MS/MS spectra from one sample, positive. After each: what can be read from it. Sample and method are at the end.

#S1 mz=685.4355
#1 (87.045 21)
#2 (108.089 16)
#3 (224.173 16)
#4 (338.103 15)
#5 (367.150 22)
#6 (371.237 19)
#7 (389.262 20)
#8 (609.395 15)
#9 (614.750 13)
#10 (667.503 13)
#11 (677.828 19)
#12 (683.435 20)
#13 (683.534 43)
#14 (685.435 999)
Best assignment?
Ion formula C42H63NaO4P+; adduct and structure open. Another ion of the same compound would help confirm this. Observed at 386 s.

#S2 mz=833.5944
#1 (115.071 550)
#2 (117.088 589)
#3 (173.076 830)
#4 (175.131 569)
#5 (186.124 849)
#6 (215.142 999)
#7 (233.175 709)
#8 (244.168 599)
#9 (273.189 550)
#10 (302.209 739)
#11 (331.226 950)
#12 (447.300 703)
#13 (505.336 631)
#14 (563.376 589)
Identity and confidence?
Tentatively the lipid PC 40:7 (C48H82NO8P, [M+H]+). What was isolated is the M+1 isotope of that ion. Estimated probability 0.63. Observed at 387 s.

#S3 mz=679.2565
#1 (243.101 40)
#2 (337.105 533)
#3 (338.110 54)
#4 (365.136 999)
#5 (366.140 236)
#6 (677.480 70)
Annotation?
No formula scored well. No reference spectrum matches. Observed at 389 s.

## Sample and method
MS platform: maXis
Study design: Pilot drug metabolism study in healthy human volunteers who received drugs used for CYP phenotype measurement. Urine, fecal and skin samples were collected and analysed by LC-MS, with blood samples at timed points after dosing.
Run type: blank
Title: DrugMetabolism
